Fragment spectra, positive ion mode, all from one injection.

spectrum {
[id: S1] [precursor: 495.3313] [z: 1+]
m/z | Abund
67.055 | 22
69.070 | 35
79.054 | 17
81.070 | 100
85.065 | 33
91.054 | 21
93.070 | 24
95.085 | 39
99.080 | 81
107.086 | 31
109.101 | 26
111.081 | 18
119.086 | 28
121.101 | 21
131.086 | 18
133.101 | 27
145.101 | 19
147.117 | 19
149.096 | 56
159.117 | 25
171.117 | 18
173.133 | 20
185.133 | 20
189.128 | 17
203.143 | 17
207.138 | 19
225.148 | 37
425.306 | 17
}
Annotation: Fragments with one fitting formula: 173.133 C13H17+, 171.117 C13H15+, 159.117 C12H15+, 149.096 C10H13O+, 147.117 C11H15+, 145.101 C11H13+, 133.101 C10H13+, 131.086 C10H11+, 121.101 C9H13+, 119.086 C9H11+, 111.081 C7H11O+, 109.101 C8H13+, 107.086 C8H11+, 99.080 C6H11O+, 95.085 C7H11+, 93.070 C7H9+, 91.054 C7H7+, 85.065 C5H9O+, 81.070 C6H9+, 79.054 C6H7+, 69.070 C5H9+, 67.055 C5H7+. Possible markers: 91.054 (benzyl or tropylium). No confident formula. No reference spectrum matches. It comes off at 245 s.

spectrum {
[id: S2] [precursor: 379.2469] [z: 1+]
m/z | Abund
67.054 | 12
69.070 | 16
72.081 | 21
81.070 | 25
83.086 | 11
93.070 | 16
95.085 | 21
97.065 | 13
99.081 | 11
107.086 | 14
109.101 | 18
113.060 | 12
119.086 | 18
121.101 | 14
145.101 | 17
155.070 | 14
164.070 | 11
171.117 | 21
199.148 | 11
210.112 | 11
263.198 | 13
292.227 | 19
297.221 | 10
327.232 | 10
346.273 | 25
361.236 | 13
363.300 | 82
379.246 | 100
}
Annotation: Losses from the precursor: H2O to 361.236. Fragments with one fitting formula: 171.117 C13H15+, 155.070 C8H11O3+, 145.101 C11H13+, 121.101 C9H13+, 119.086 C9H11+, 113.060 C6H9O2+, 109.101 C8H13+, 107.086 C8H11+, 99.081 C6H11O+, 97.065 C6H9O+, 95.085 C7H11+, 93.070 C7H9+, 83.086 C6H11+, 81.070 C6H9+, 72.081 C4H10N+, 69.070 C5H9+, 67.054 C5H7+. No confident formula. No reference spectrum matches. It comes off at 245 s.

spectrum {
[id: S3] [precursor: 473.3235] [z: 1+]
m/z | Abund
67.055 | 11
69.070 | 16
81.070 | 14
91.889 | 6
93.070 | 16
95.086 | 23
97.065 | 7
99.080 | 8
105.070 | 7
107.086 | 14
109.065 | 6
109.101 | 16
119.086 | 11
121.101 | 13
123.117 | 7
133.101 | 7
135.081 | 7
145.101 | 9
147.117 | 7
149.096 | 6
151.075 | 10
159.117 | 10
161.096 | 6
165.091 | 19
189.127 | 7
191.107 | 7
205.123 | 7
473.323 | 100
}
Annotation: Fragments with one fitting formula: 159.117 C12H15+, 149.096 C10H13O+, 147.117 C11H15+, 145.101 C11H13+, 133.101 C10H13+, 123.117 C9H15+, 121.101 C9H13+, 119.086 C9H11+, 109.101 C8H13+, 109.065 C7H9O+, 107.086 C8H11+, 105.070 C8H9+, 99.080 C6H11O+, 97.065 C6H9O+, 95.086 C7H11+, 93.070 C7H9+, 81.070 C6H9+, 69.070 C5H9+, 67.055 C5H7+. No confident formula. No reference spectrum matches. It comes off at 246 s.

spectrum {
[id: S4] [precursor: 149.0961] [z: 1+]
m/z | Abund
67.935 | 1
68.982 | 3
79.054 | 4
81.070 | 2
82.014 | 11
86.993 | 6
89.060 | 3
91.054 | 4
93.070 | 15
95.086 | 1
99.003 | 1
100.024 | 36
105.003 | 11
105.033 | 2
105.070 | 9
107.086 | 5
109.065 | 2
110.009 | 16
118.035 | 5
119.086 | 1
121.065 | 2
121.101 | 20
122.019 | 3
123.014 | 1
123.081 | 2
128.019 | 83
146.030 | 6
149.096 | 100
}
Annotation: Tentative composition C10H13O+. Possibly formed in the source. Some main peaks are unassigned, so the spectrum may be mixed. It comes off at 252 s.

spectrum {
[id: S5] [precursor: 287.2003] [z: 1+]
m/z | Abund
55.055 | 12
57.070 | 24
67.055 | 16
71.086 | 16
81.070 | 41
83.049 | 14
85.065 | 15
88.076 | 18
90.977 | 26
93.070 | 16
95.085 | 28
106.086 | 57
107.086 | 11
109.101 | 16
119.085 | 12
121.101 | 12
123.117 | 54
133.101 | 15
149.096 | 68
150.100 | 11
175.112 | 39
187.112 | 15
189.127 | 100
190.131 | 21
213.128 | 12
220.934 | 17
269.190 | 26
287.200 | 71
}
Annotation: Losses from the precursor: H2O to 269.190. Fragments with one fitting formula: 149.096 C10H13O+, 133.101 C10H13+, 123.117 C9H15+, 121.101 C9H13+, 119.085 C9H11+, 109.101 C8H13+, 107.086 C8H11+, 95.085 C7H11+, 93.070 C7H9+, 85.065 C5H9O+, 83.049 C5H7O+, 81.070 C6H9+, 71.086 C5H11+, 67.055 C5H7+, 57.070 C4H9+, 55.055 C4H7+. No confident formula. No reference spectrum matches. It comes off at 252 s.

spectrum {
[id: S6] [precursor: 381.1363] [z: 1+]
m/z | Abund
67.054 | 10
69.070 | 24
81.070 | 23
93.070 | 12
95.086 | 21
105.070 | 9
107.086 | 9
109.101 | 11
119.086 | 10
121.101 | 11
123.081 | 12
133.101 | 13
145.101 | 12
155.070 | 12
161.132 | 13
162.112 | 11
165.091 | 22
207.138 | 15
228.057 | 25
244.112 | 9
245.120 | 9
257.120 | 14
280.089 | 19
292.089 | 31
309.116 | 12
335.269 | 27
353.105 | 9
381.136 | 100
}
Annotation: Losses from the precursor: C2H4 to 353.105. Fragments with one fitting formula: 162.112 C7H16NO3+, 161.132 C12H17+, 155.070 C8H11O3+, 145.101 C11H13+, 133.101 C10H13+, 123.081 C8H11O+, 121.101 C9H13+, 119.086 C9H11+, 109.101 C8H13+, 107.086 C8H11+, 105.070 C8H9+, 95.086 C7H11+, 93.070 C7H9+, 81.070 C6H9+, 69.070 C5H9+, 67.054 C5H7+. No confident formula. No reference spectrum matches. It comes off at 255 s.

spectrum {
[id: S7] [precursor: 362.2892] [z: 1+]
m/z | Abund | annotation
67.055 | 39 | C5H7+
71.049 | 100 | C4H7O+
81.070 | 69 | C6H9+
83.086 | 16 | C6H11+
93.070 | 27 | C7H9+
95.085 | 36 | C7H11+
97.065 | 17 | C6H9O+
97.101 | 18 | C7H13+
99.081 | 17 | C6H11O+
107.086 | 24 | C8H11+
109.101 | 33 | C8H13+
119.086 | 16 | C9H11+
121.101 | 15 | C9H13+
123.117 | 30 | C9H15+
125.096 | 30 | C8H13O+
133.101 | 15 | C10H13+
135.117 | 25 | C10H15+
149.133 | 17 | C11H17+
151.112 | 17 | C10H15O+
155.107 | 54 | C9H15O2+
155.143 | 72 | C10H19O+
159.117 | 20 | C12H15+
173.117 | 70 | C9H17O3+
189.112 | 19 | C9H17O4+
195.138 | 18 | C12H19O2+
227.164 | 43 | 
277.217 | 19 | C18H29O2+ (CH11NO3 lost)
345.242 | 15 | 
}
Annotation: Tentatively the lipid FA 19:1;O3 (C19H36O5, [M+NH4]+). It comes off at 259 s.

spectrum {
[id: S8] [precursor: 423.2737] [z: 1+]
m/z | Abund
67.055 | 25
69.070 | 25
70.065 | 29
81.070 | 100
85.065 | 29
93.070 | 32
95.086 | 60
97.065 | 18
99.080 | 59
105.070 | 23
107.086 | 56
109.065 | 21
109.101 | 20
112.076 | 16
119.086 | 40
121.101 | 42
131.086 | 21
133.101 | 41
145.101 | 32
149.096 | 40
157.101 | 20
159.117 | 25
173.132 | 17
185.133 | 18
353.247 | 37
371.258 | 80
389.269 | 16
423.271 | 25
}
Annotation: Fragments with one fitting formula: 173.132 C13H17+, 159.117 C12H15+, 157.101 C12H13+, 149.096 C10H13O+, 145.101 C11H13+, 133.101 C10H13+, 131.086 C10H11+, 121.101 C9H13+, 119.086 C9H11+, 112.076 C6H10NO+, 109.101 C8H13+, 109.065 C7H9O+, 107.086 C8H11+, 105.070 C8H9+, 99.080 C6H11O+, 97.065 C6H9O+, 95.086 C7H11+, 93.070 C7H9+, 85.065 C5H9O+, 81.070 C6H9+, 70.065 C4H8N+, 69.070 C5H9+, 67.055 C5H7+. Possible markers: 70.065 (proline immonium). No confident formula. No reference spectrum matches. It comes off at 260 s.

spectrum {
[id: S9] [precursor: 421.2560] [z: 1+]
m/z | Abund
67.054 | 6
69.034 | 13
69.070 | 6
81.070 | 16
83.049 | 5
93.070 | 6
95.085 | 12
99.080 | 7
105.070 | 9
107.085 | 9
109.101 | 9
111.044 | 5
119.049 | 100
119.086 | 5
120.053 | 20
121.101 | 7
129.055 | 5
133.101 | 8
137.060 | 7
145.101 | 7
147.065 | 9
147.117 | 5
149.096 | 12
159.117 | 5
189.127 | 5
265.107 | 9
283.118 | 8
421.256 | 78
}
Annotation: Fragments with one fitting formula: 159.117 C12H15+, 149.096 C10H13O+, 147.117 C11H15+, 147.065 C6H11O4+, 145.101 C11H13+, 137.060 C8H9O2+, 133.101 C10H13+, 129.055 C6H9O3+, 121.101 C9H13+, 119.086 C9H11+, 111.044 C6H7O2+, 109.101 C8H13+, 107.085 C8H11+, 105.070 C8H9+, 99.080 C6H11O+, 95.085 C7H11+, 93.070 C7H9+, 83.049 C5H7O+, 81.070 C6H9+, 69.070 C5H9+, 69.034 C4H5O+, 67.054 C5H7+. Ranked ion formulas (unconfirmed): C22H38NaO6+, score 0.14. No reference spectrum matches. It comes off at 262 s.

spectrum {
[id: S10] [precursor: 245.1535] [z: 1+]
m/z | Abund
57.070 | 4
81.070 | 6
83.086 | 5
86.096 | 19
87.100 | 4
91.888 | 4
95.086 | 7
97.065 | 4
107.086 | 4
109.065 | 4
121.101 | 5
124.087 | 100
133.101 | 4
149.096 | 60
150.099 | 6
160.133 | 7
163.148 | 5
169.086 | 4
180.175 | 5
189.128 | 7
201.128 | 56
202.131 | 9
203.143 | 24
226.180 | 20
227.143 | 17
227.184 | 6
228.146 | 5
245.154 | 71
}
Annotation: Losses from the precursor: H2O to 227.143, C2H2O to 203.143. Fragments with one fitting formula: 163.148 C12H19+, 149.096 C10H13O+, 124.087 C6H10N3+, 121.101 C9H13+, 95.086 C7H11+, 86.096 C5H12N+, 83.086 C6H11+, 81.070 C6H9+. Possible markers: 86.096 (leucine or isoleucine immonium). No confident formula. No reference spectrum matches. It comes off at 263 s.

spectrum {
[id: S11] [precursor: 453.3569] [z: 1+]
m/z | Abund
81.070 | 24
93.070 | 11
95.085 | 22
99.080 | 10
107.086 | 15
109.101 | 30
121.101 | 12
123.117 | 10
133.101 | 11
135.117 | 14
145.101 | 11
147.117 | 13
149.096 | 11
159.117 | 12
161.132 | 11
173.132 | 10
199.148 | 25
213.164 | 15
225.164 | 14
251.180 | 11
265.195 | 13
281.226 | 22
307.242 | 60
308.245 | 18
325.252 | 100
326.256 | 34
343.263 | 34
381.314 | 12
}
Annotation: The ion is C27H49O5+. Some main peaks are unassigned, so the spectrum may be mixed. It comes off at 266 s.

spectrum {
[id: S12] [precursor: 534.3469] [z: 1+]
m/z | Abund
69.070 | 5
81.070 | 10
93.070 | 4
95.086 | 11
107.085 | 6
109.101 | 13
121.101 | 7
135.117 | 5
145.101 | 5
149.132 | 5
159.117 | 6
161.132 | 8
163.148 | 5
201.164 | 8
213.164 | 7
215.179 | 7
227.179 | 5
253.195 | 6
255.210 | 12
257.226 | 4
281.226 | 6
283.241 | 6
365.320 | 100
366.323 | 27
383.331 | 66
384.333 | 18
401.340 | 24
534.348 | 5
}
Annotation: Tentative composition C27H52NO7S+. A better scan would help confirm this. It comes off at 268 s.

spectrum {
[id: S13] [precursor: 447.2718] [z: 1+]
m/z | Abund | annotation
67.055 | 11 | C5H7+
79.054 | 8 | C6H7+
81.070 | 27 | C6H9+
93.070 | 18 | C7H9+
95.085 | 18 | C7H11+
97.065 | 8 | C6H9O+
99.081 | 8 | C6H11O+
105.070 | 18 | C8H9+
107.086 | 11 | C8H11+
109.101 | 15 | C8H13+
119.086 | 10 | C9H11+
121.065 | 9 | C8H9O+
121.102 | 12 | C9H13+
133.102 | 12 | C10H13+
135.117 | 8 | C10H15+
145.102 | 12 | C11H13+
147.117 | 9 | C11H15+
149.096 | 10 | C10H13O+
149.133 | 9 | C11H17+
153.041 | 8 | 
157.101 | 7 | C12H13+
159.117 | 8 | C12H15+
161.133 | 11 | C12H17+
269.190 | 11 | 
271.206 | 10 | C19H27O+
289.216 | 16 | C19H29O2+
429.261 | 10 | C24H38NaO5+ (H2O lost)
447.272 | 100 | precursor
}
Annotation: Tentative composition C24H40NaO6+. It comes off at 269 s.

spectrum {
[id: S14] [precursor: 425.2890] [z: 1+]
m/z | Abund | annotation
55.055 | 21 | C4H7+
67.054 | 29 | C5H7+
69.070 | 33 | C5H9+
79.054 | 29 | C6H7+
81.070 | 100 | C6H9+
83.086 | 17 | C6H11+
85.065 | 37 | C5H9O+
93.070 | 47 | C7H9+
95.085 | 62 | C7H11+
99.080 | 62 | C6H11O+
105.070 | 25 | C8H9+
107.085 | 29 | C8H11+
109.101 | 53 | C8H13+
119.086 | 33 | C9H11+
121.101 | 32 | C9H13+
131.086 | 18 | C10H11+
133.101 | 39 | C10H13+
135.081 | 26 | C9H11O+
135.117 | 24 | C10H15+
145.101 | 28 | C11H13+
147.117 | 26 | C11H15+
149.096 | 41 | C10H13O+
151.075 | 39 | C9H11O2+
159.117 | 26 | C12H15+
161.132 | 21 | C12H17+
177.127 | 17 | C12H17O+
185.132 | 18 | C14H17+
191.107 | 33 | C12H15O2+
}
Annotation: C24H41O6+; most likely C24H40O6 as [M+H]+. No structure assigned. It comes off at 271 s.
Possible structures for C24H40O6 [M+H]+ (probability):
- 0.23 muqubilone, CC(=O)CCCC(C)(C)C(=O)CCC(C)=CCCC1(C)CCC(C(C)C(=O)O)OO1
- 0.04 CCC1C(CCCCCCC2(C)CC(C)(CC(=O)O)OO2)C2C(O)C(O)C=C(C)C12
- 0.73 none of these

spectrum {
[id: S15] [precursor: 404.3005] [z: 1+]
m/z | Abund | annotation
67.054 | 41 | C5H7+
69.070 | 17 | C5H9+
71.086 | 29 | C5H11+
79.054 | 17 | C6H7+
81.070 | 43 | C6H9+
83.086 | 17 | C6H11+
93.070 | 35 | C7H9+
95.085 | 33 | C7H11+
97.101 | 20 | C7H13+
99.080 | 28 | C6H11O+
105.070 | 100 | C8H9+
107.085 | 23 | C8H11+
109.101 | 42 | C8H13+
119.086 | 15 | C9H11+
121.065 | 51 | C8H9O+
121.101 | 20 | C9H13+
125.096 | 28 | C8H13O+
135.117 | 19 | C10H15+
149.096 | 18 | C10H13O+
149.133 | 17 | C11H17+
159.117 | 19 | C12H15+
161.132 | 17 | C12H17+
173.117 | 26 | C9H17O3+
227.128 | 26 | 
229.143 | 47 | C12H21O4+
269.174 | 21 | 
277.216 | 32 | C18H29O2+
351.253 | 24 | C21H35O4+ (2 H2O + NH3 lost)
}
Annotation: C21H42NO6+; most likely C21H38O6 as [M+NH4]+. No structure assigned. It comes off at 272 s.

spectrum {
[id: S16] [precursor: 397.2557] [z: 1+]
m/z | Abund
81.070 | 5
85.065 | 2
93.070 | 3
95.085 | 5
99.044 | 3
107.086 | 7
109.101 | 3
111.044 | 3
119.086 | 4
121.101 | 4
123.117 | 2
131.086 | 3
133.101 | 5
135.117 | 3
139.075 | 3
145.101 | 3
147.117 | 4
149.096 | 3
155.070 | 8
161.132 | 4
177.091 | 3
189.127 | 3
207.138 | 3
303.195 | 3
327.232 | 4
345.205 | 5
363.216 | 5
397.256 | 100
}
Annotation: Fragments with one fitting formula: 161.132 C12H17+, 155.070 C8H11O3+, 149.096 C10H13O+, 147.117 C11H15+, 145.101 C11H13+, 139.075 C8H11O2+, 135.117 C10H15+, 133.101 C10H13+, 131.086 C10H11+, 123.117 C9H15+, 121.101 C9H13+, 119.086 C9H11+, 111.044 C6H7O2+, 109.101 C8H13+, 107.086 C8H11+, 99.044 C5H7O2+, 95.085 C7H11+, 93.070 C7H9+, 85.065 C5H9O+, 81.070 C6H9+. No confident formula. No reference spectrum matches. It comes off at 273 s.

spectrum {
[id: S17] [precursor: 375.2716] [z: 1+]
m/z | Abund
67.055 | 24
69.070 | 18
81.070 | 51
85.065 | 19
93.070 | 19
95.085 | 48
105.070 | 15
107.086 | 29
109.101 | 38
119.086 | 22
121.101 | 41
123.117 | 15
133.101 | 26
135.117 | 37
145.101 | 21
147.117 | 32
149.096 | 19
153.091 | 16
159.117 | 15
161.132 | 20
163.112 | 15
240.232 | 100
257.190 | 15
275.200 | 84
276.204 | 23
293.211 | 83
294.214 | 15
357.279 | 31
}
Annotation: Fragments with one fitting formula: 163.112 C11H15O+, 161.132 C12H17+, 159.117 C12H15+, 149.096 C10H13O+, 147.117 C11H15+, 145.101 C11H13+, 135.117 C10H15+, 133.101 C10H13+, 123.117 C9H15+, 121.101 C9H13+, 119.086 C9H11+, 109.101 C8H13+, 107.086 C8H11+, 105.070 C8H9+, 95.085 C7H11+, 93.070 C7H9+, 85.065 C5H9O+, 81.070 C6H9+, 69.070 C5H9+, 67.055 C5H7+. No confident formula. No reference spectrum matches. It comes off at 273 s.

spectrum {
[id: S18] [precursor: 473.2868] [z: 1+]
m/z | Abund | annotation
69.070 | 14 | C5H9+
72.081 | 11 | 
80.948 | 60 | 
81.070 | 29 | C6H9+
82.945 | 18 | 
83.086 | 14 | C6H11+
91.888 | 10 | 
93.070 | 16 | C7H9+
95.085 | 31 | C7H11+
99.080 | 12 | C6H11O+
107.086 | 23 | C8H11+
109.101 | 29 | C8H13+
119.085 | 11 | C9H11+
121.101 | 22 | C9H13+
123.081 | 10 | C8H11O+
123.117 | 12 | C9H15+
133.101 | 27 | C10H13+
137.096 | 10 | C9H13O+
145.101 | 10 | C11H13+
149.096 | 44 | C10H13O+
159.117 | 10 | C12H15+
161.132 | 16 | C12H17+
165.091 | 36 | C10H13O2+
179.104 | 13 | C9H16NaO2+
205.122 | 18 | C13H17O2+
437.264 | 22 | 
455.277 | 12 | C26H40NaO5+ (H2O lost)
473.286 | 100 | precursor
}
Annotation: Tentative composition C26H42NaO6+. Another ion of the same compound would help confirm this. It comes off at 278 s.

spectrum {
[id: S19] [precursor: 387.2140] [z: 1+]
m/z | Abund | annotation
57.070 | 6 | C4H9+
71.049 | 7 | C4H7O+
81.070 | 5 | C6H9+
83.049 | 13 | C5H7O+
93.070 | 5 | C7H9+
95.085 | 5 | C7H11+
101.060 | 4 | C5H9O2+
105.070 | 18 | C8H9+
107.086 | 6 | C8H11+
109.101 | 4 | C8H13+
119.049 | 7 | C8H7O+
119.086 | 4 | C9H11+
121.101 | 6 | C9H13+
133.101 | 5 | C10H13+
135.117 | 6 | C10H15+
145.101 | 4 | C11H13+
147.117 | 5 | C11H15+
149.096 | 4 | C10H13O+
149.132 | 4 | C11H17+
151.076 | 5 | C9H11O2+
161.132 | 4 | C12H17+
175.015 | 41 | C6H8O4P+
275.068 | 6 | 
325.252 | 5 | 
331.130 | 50 | 
332.133 | 9 | 
369.204 | 4 | C16H34O7P+ (H2O lost)
387.214 | 100 | precursor
}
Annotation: Tentative composition C16H36O8P+. This spectrum alone may not be enough to confirm it. It comes off at 286 s.
Possible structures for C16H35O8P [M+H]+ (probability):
- 0.11 CCCCOCCOP(=O)(OCCOCCO)OCCOCCCC (in silico)
- 0.89 none of these

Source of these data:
Sample origin: Homo sapiens
MS platform: Q Exactive
Study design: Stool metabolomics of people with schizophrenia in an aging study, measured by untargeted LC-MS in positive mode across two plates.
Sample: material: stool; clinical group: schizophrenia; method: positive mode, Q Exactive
Dataset: Schizophrenia and aging study
Keywords: Metabolomics, Stool, LC/MS
Accession: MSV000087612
